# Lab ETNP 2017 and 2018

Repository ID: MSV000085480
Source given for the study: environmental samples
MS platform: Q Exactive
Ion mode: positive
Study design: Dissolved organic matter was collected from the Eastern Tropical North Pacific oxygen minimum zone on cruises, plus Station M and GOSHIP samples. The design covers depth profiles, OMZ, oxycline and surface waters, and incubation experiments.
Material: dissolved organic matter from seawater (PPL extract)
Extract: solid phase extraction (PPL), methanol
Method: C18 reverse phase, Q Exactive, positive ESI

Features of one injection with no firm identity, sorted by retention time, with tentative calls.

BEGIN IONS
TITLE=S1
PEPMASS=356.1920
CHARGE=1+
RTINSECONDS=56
339.122 894
338.127 405
338.089 430
127.039 999 C6H7O3+
125.023 354 C6H5O3+
113.060 389 C6H9O2+
111.044 335 C6H7O2+
99.044 413 C5H7O2+
85.029 883 C4H5O2+
83.049 331 C5H7O+
END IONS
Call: Ion formula probably C14H30NO9+. Another ion of the same compound would help confirm this.

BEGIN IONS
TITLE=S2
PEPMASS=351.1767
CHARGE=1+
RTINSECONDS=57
333.167 999 C14H25N2O7+
315.156 581 C14H23N2O6+
297.145 199 C14H21N2O5+
184.097 174 C9H14NO3+
167.071 778 C9H11O3+
166.086 287 C9H12NO2+
152.070 278 C8H10NO2+
125.060 343 C7H9O2+
124.076 166 C7H10NO+
110.060 193 C6H8NO+
END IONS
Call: Ion formula probably C14H27N2O8+. This scan alone may not settle the call.

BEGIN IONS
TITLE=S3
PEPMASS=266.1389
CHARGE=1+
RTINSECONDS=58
266.140 999 precursor
248.132 23
248.110 13
248.091 55
234.098 12
220.097 20 C12H14NO3+
206.118 20 C12H16NO2+
156.066 20 C7H10NO3+
128.071 11 C6H10NO2+
111.044 21 C6H7O2+
END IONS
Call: Ion formula probably C14H20NO4+.

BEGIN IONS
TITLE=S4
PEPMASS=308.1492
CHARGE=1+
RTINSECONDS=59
308.150 999 precursor
290.160 28
290.101 31
277.177 58
272.113 34
258.135 47 C12H20NO5+
135.044 33 C8H7O2+
110.060 25 C6H8NO+
98.060 25 C5H8NO+
88.076 29 C4H10NO+
END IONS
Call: Ion formula probably C16H22NO5+. This scan alone may not settle the call.

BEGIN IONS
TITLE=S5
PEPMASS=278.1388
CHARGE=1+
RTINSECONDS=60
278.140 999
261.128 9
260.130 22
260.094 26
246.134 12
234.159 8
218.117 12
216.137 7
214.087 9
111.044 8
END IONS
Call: Ion formula probably C15H20NO4+.

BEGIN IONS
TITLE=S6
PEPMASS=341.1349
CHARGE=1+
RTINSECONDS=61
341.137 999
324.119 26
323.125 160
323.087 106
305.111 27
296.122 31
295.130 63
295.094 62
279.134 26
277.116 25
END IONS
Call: Precursor loses H2O to 323.125, CH2O2 to 295.130, C2H6O to 295.094.

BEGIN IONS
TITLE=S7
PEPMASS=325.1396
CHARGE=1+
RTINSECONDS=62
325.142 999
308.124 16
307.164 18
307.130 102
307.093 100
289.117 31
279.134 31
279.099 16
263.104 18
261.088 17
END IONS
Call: Precursor loses H2O to 307.130, CH2O2 to 279.134.

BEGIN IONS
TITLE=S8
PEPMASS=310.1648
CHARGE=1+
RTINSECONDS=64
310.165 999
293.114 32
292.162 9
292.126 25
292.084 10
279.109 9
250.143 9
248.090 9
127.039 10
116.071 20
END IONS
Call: Ion formula probably C16H24NO5+. Another ion of the same compound would help confirm this.

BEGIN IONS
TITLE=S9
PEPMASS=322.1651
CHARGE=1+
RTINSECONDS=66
322.166 999 precursor
305.115 14
304.129 48
276.126 13
263.102 11
209.081 12 C11H13O4+
208.097 10 C11H14NO3+
176.091 11 C7H14NO4+
149.060 10 C9H9O2+
135.044 38 C8H7O2+
END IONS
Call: Ion formula probably C17H24NO5+.

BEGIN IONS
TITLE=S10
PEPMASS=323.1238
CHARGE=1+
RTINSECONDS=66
323.125 999 precursor
306.099 37
305.150 57
305.113 151 C15H17N2O5+
287.103 34 C15H15N2O4+
279.134 43 C14H19N2O4+
261.123 56 C14H17N2O3+
127.039 41 C6H7O3+
101.060 43 C5H9O2+
99.044 34 C5H7O2+
END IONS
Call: Composition C15H19N2O6+; not identified further. This scan alone may not settle the call.
Ranked candidates: O=C(O)C1=NC(C(=O)O)CC(C=CN2CCCCC2C(=O)O)=C1 as [M+H]+ (in silico) 15% | CC1(C(=O)O)CC(=CC=[N+]2CCCC2C(=O)O)C=C(C(=O)O)N1 as [M]+ 3% | other 82%

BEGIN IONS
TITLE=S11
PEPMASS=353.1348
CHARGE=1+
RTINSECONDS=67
353.136 999 precursor
335.160 74
335.124 172 C16H19N2O6+
335.087 95
317.113 74 C16H17N2O5+
309.145 27 C15H21N2O5+
307.129 58 C15H19N2O5+
307.093 31 C14H15N2O6+
293.112 30 C14H17N2O5+
291.136 62
END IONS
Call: Ion formula probably C16H21N2O7+.

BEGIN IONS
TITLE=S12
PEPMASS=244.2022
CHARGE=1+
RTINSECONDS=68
244.202 999 precursor
227.176 227 C12H23N2O2+
209.165 299 C12H21N2O+
156.077 32
128.071 45 C6H10NO2+
117.139 48 C6H17N2+
114.092 45 C6H12NO+
100.112 861 C6H14N+
100.076 28
83.086 34
END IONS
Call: [M+H]+ of C12H25N3O2; best candidate, uncertain: N'-(6-aminohexyl)hexanediamide, NCCCCCCNC(=O)CCCCC(N)=O.
Ranked candidates for C12H25N3O2 [M+H]+: N'-(6-aminohexyl)hexanediamide, NCCCCCCNC(=O)CCCCC(N)=O 52% | other 48%

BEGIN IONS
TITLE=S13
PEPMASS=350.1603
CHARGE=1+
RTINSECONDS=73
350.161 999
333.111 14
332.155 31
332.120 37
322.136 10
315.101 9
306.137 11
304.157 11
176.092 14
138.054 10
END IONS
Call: Not annotated.

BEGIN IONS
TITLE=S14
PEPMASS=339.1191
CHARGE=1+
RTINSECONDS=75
339.119 999 precursor
322.140 63
322.094 163 C15H16NO7+
321.146 175
321.109 357 C15H17N2O6+
304.081 45 C15H14NO6+
303.096 64
293.114 51 C14H17N2O5+
276.086 56 C14H14NO5+
275.103 147 C14H15N2O4+
END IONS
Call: C15H19N2O7+; most likely C15H18N2O7 as [M+H]+. No structure assigned.

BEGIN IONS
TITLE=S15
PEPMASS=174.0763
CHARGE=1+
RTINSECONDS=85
174.077 87 precursor
156.066 69 C7H10NO3+
142.050 347 C6H8NO3+
132.066 999 C5H10NO3+
128.071 71 C6H10NO2+
118.050 34
114.055 87 C5H8NO2+
100.039 459 C4H6NO2+
96.044 62 C5H6NO+
88.076 27
END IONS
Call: C7H12NO4+; most likely C7H11NO4 as [M+H]+. No structure assigned.

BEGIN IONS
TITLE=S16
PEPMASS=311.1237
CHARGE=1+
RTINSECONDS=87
311.125 999 precursor
294.099 88
293.151 96
293.114 318 C14H17N2O5+
275.101 103
265.118 89 C13H17N2O4+
248.092 69 C13H14NO4+
206.081 34 C11H12NO3+
159.081 34 C11H11O+
138.055 32 C7H8NO2+
END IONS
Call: C14H19N2O6+; most likely C14H18N2O6 as [M+H]+. No structure assigned.

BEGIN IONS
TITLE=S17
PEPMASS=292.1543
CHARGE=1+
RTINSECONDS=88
292.155 999 precursor
275.105 9
274.144 22 C16H20NO3+
274.110 32
248.128 8 C14H18NO3+
246.075 8
233.093 8
192.139 22 C12H18NO+
192.101 8 C11H14NO2+
98.060 21 C5H8NO+
END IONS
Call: C16H22NO4+; most likely C16H21NO4 as [M+H]+. No structure assigned.

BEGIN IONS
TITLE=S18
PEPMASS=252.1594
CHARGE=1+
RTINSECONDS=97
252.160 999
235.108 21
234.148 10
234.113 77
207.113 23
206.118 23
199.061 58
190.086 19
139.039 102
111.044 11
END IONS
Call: Ion formula probably C14H22NO3+.

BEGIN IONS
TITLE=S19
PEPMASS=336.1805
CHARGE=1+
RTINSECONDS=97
336.181 999 precursor
319.129 29
319.095 12
318.170 42 C18H24NO4+
318.141 41
318.103 31
292.160 12
291.134 13
290.142 13
180.102 111 C10H14NO2+
END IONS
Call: Ion formula probably C18H26NO5+. This scan alone may not settle the call.

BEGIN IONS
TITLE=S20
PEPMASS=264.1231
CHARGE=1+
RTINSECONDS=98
264.124 999 precursor
247.108 16
246.150 24
246.111 76
220.134 28 C13H18NO2+
219.113 17
218.117 44 C13H16NO2+
202.123 21 C13H16NO+
178.087 18 C10H12NO2+
169.049 25 C8H9O4+
END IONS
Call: Composition C14H18NO4+; not identified further.

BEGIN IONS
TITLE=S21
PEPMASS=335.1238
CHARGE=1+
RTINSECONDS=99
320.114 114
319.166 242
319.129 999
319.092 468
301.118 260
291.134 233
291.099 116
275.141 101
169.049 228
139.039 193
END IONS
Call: Ion formula probably C16H19N2O6+. This scan alone may not settle the call.

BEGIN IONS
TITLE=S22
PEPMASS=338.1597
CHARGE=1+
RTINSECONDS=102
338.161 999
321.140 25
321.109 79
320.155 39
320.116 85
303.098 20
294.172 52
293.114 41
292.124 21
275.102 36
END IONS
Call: No annotation.

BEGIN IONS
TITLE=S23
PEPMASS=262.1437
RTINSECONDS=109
262.144 999 precursor
244.134 29 C15H18NO2+
244.098 20
244.073 10
218.118 25 C13H16NO2+
216.138 8 C14H18NO+
216.101 30
212.092 31
202.123 9 C13H16NO+
111.044 8 C6H7O2+
END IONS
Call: Composition C15H20NO3+; not identified further.

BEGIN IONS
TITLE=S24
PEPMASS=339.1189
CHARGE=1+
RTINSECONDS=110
339.118 999 precursor
322.132 147
322.093 179 C15H16NO7+
321.145 281
321.108 633 C15H17N2O6+
303.093 130
294.099 73
293.113 324 C14H17N2O5+
277.118 135 C14H17N2O4+
275.103 248 C14H15N2O4+
END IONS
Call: C15H19N2O7+; most likely C15H18N2O7 as [M+H]+. No structure assigned.

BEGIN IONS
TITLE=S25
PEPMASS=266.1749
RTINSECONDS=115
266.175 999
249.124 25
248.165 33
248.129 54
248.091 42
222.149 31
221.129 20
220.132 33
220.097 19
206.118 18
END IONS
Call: Ion formula probably C15H24NO3+.

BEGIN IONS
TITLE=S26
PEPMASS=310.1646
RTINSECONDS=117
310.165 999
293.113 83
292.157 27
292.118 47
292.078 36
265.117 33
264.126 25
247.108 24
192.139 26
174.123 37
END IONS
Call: Ion formula probably C16H24NO5+.

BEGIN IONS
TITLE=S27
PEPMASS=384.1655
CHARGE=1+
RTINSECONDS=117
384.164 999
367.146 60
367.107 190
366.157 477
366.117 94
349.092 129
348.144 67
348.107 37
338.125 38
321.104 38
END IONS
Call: Precursor loses 2 H2O to 348.144.

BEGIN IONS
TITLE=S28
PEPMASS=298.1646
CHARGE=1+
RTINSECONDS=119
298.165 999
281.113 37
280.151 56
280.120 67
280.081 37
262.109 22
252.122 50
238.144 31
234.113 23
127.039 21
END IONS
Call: Ion formula probably C15H24NO5+. This scan alone may not settle the call.

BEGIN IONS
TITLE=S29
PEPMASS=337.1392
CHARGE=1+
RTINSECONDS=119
337.140 999 precursor
320.117 60
319.166 50
319.129 185 C16H19N2O5+
319.092 89
301.116 34
291.133 58 C15H19N2O4+
291.097 36 C14H15N2O5+
277.119 28 C14H17N2O4+
275.139 41 C15H19N2O3+
END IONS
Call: Ion formula probably C16H21N2O6+.

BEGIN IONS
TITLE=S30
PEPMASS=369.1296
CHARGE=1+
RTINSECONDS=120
369.129 999 precursor
352.101 394
351.155 250
351.117 789 C16H19N2O7+
334.095 222
333.102 296
324.147 220
323.123 275 C15H19N2O6+
307.129 172 C15H19N2O5+
305.110 246 C12H19NO8+•
END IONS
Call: Composition C16H21N2O8+; not identified further. This scan alone may not settle the call.
